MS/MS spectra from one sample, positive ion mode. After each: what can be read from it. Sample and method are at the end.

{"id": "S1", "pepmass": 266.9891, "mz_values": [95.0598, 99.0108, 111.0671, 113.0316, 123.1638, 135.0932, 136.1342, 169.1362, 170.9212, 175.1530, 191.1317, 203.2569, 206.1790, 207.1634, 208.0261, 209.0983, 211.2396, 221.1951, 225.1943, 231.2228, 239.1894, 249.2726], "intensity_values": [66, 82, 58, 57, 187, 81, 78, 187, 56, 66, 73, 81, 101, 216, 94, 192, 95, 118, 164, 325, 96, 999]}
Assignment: No confident match or formula. Retention 2.3 min.

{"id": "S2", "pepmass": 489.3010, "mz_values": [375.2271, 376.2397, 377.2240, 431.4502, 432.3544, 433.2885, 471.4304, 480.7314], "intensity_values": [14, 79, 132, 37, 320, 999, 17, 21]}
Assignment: Best ion formula, uncertain: C29H44O4P+. What was isolated is the M+2 isotope of that ion. Retention 2.9 min.

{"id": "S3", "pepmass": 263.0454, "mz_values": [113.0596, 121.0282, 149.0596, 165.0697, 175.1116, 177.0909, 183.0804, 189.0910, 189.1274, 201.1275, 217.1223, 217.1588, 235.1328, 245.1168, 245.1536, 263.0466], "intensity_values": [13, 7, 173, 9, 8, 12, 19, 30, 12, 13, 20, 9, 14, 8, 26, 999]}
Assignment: Losses from the precursor: HPO3 to 183.0804. Ranked ion formulas (unconfirmed): C13H12O4P+, score 0.59. Top candidate: [M+H]+ of C13H11O4P. Assuming C13H12O4P+: peaks explained: 183.0804 C13H11O+, 165.0697 C13H9+. Retention 7.3 min.

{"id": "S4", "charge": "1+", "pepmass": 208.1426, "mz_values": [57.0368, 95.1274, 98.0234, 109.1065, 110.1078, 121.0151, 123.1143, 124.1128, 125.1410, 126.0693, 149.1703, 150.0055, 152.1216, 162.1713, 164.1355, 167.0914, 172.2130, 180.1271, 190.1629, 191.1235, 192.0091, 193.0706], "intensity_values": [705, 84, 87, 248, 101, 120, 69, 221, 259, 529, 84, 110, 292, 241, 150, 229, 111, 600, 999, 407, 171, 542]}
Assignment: Best ion formula, uncertain: C11H18N3O+. A better scan would help confirm this. Much of the strong signal is not assigned to this ion. Retention 8.2 min.

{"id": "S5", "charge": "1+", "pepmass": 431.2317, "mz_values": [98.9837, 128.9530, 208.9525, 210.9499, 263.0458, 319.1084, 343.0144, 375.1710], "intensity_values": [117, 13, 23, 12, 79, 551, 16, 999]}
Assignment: Losses from the precursor: C4H8 to 375.1710. Ranked ion formulas (unconfirmed): C25H36O4P+, score 0.22. Retention 11.1 min.

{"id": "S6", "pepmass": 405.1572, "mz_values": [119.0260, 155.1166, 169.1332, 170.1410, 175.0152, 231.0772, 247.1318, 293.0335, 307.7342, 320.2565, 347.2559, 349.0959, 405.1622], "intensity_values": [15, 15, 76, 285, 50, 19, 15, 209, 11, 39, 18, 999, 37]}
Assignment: Losses from the precursor: C4H8 to 349.0959. Fragments with one fitting formula: 169.1332 C9H17N2O+. Retention 12.6 min.

{"id": "S7", "charge": "1+", "pepmass": 449.1832, "mz_values": [97.0045, 117.0097, 147.0204, 149.0360, 159.0205, 165.0309, 179.0465, 197.0570, 210.9919, 211.0512, 213.0073, 215.0829, 229.0022, 243.0177, 323.1768, 331.0852, 353.1869, 361.0961, 371.1978, 387.1483, 417.1586, 449.1843], "intensity_values": [72, 999, 563, 147, 53, 265, 168, 62, 55, 49, 201, 71, 28, 927, 63, 43, 79, 156, 57, 57, 202, 71], "label": ["CH6O3P+", "", "C5H8O3P+", "C5H10O3P+", "C6H8O3P+", "C5H10O4P+", "C6H12O4P+", "", "C5H9O5P2+", "C10H12O3P+", "C5H11O5P2+", "C10H16O3P+", "", "C6H13O6P2+", "C18H28O3P+", "C14H21O5P2+", "C19H30O4P+", "C15H23O6P2+", "", "C18H29O5P2+", "C19H31O6P2+", "precursor"]}
Assignment: Best ion formula, uncertain: C20H35O7P2+. Retention 15.4 min.

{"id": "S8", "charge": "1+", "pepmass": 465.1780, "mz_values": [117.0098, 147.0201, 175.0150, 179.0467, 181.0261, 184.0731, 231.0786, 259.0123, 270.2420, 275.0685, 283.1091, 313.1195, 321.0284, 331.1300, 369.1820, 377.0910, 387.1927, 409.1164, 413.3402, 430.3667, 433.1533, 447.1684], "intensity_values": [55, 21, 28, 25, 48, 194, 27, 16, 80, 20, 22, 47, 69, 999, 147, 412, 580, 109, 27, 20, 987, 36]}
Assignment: Losses from the precursor: CH4O to 433.1533, C4H8 to 409.1164. Ranked ion formulas (unconfirmed): C20H35O8P2+, score 0.60. Top candidate: [M+H]+ of C20H34O8P2. Assuming C20H35O8P2+: assigned ions: 433.1533 C19H31O7P2+, 409.1164 C16H27O8P2+, 377.0910 C15H23O7P2+, 369.1820 C19H30O5P+, 321.0284 C11H15O7P2+, 313.1195 C15H22O5P+, 181.0261 C5H10O5P+. Retention 16.8 min.

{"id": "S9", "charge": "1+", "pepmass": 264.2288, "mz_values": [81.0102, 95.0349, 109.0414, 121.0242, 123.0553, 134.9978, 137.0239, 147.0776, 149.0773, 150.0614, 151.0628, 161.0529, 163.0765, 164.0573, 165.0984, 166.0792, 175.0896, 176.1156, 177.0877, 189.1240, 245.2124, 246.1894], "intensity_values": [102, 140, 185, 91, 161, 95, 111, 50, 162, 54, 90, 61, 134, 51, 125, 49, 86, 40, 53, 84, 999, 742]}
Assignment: Unassigned. Retention 21.1 min.

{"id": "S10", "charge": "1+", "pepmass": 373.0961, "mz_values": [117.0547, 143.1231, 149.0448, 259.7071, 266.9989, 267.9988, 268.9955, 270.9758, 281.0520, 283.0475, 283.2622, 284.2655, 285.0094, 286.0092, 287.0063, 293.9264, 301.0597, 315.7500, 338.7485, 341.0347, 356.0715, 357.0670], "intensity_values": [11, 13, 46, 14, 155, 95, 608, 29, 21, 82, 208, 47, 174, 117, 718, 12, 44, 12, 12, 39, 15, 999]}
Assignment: Ranked ion formulas (unconfirmed): C13H17N4O9+, score 0.09. Retention 21.6 min.

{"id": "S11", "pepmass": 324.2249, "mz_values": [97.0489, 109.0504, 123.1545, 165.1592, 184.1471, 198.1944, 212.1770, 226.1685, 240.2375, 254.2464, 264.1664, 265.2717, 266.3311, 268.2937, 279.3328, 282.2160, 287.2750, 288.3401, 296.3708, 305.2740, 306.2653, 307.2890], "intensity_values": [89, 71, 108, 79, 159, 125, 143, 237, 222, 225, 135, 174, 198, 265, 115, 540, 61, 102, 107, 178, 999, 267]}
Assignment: Losses from the precursor: C2H2O to 282.2160. Fragments with one fitting formula: 109.0504 C4H5N4+. Retention 21.7 min.

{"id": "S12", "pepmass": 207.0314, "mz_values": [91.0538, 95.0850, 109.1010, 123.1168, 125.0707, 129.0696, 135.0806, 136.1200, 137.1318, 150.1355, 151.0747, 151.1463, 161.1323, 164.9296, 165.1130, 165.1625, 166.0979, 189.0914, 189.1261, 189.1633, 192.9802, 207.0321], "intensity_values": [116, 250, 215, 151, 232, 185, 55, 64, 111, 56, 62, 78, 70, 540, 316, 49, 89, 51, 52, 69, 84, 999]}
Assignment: Fragments with one fitting formula: 91.0538 C7H7+. Possible markers: 91.0538 (benzyl or tropylium). Retention 25.6 min.

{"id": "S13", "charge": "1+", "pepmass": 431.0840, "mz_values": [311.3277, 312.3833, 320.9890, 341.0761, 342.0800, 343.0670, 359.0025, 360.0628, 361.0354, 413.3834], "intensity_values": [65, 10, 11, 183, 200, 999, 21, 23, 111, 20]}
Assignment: Ranked ion formulas (unconfirmed): C15H19N4O9S+, score 0.52. Top candidate: [M+H]+ of C15H18N4O9S. Retention 26.9 min.

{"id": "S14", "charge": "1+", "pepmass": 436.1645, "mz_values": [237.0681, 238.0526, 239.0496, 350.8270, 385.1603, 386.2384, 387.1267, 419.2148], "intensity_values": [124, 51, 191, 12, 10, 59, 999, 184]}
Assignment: Best ion formula, uncertain: C24H23FN3O4+. Retention 29.2 min.

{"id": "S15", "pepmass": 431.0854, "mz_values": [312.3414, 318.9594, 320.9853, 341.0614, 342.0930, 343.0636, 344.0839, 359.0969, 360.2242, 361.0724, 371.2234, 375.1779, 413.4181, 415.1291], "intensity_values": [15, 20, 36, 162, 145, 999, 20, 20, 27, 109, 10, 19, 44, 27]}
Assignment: Ranked ion formulas (unconfirmed): C18H20N2NaO7S+, score 0.14. Retention 29.4 min.

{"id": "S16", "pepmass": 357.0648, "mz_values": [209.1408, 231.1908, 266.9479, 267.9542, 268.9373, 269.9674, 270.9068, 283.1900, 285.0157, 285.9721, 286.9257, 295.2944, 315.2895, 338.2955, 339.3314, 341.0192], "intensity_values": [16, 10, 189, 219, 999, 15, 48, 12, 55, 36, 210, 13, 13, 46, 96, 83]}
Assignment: Likely inorganic or metal-containing ion. Retention 30.8 min.

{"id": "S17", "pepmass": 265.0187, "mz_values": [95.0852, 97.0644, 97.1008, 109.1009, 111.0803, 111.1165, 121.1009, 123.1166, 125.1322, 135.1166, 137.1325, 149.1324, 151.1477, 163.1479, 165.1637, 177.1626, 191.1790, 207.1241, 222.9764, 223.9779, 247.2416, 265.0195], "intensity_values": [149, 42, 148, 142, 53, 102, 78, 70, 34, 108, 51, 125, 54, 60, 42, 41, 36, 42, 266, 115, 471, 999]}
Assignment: Unassigned. Retention 31.1 min.

{"id": "S18", "pepmass": 280.2625, "mz_values": [95.0852, 97.1008, 109.1009, 114.0911, 121.1011, 123.1167, 128.1069, 135.1167, 137.1324, 142.1223, 147.1168, 149.1324, 151.1479, 161.1323, 163.1480, 165.1636, 175.1479, 179.1792, 189.1637, 245.2260, 263.2365, 280.2631], "intensity_values": [164, 82, 207, 100, 95, 152, 95, 90, 83, 83, 104, 106, 95, 103, 110, 108, 99, 96, 76, 758, 999, 969], "label": ["C7H11+", "C7H13+", "C8H13+", "C6H12NO+", "C9H13+", "C9H15+", "C7H14NO+", "C10H15+", "C10H17+", "C8H16NO+", "C11H15+", "C11H17+", "C11H19+", "", "C12H19+", "C12H21+", "", "C13H23+", "", "C18H29+", "C18H31O+", "precursor"]}
Assignment: C18H34NO+; most likely C18H33NO as [M+H]+. No structure assigned. Retention 33.3 min.

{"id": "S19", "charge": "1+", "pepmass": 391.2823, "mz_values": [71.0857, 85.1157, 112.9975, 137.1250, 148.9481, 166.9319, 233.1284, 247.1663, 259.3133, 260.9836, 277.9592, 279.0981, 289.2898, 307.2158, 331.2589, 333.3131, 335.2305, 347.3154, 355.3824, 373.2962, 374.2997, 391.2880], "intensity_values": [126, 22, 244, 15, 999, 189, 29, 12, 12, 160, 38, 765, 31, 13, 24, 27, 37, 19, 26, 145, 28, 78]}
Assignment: Best ion formula, uncertain: C24H39O4+. Much of the strong signal is not assigned to this ion. Retention 33.4 min.

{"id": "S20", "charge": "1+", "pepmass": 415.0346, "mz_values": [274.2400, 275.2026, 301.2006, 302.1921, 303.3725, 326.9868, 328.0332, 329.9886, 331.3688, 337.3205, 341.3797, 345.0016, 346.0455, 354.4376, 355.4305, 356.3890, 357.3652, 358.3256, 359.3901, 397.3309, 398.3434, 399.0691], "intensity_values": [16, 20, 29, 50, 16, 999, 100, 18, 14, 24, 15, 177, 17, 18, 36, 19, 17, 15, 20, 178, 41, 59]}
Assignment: Likely inorganic or metal-containing ion. A better scan would help confirm this. Retention 33.6 min.

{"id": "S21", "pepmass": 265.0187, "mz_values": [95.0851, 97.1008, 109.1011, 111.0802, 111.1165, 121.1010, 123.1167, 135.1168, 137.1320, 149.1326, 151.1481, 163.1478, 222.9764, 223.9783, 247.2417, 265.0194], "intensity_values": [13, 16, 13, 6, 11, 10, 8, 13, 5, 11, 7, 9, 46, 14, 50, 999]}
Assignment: No confident match or formula. Retention 33.7 min.

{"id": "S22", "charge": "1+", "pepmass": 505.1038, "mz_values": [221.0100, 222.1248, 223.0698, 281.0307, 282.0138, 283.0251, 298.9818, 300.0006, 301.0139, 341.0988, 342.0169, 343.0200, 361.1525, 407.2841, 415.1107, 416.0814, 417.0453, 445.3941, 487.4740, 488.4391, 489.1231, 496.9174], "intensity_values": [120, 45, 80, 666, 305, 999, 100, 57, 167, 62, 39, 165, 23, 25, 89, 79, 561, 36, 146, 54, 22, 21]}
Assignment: Likely siloxane background ion. A better scan would help confirm this. Retention 33.7 min.

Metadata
Organism or sample type: Homo sapiens
Mass spectrometer: LTQ Orbitrap Velos
Preparation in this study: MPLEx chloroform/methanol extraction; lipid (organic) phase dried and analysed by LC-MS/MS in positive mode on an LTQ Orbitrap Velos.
Material: Calu-3 2B4 cells
Treatment: MERS-CoV expressing RFP infection
Method: lipidomics, positive mode
Time: 12 hours
Dataset: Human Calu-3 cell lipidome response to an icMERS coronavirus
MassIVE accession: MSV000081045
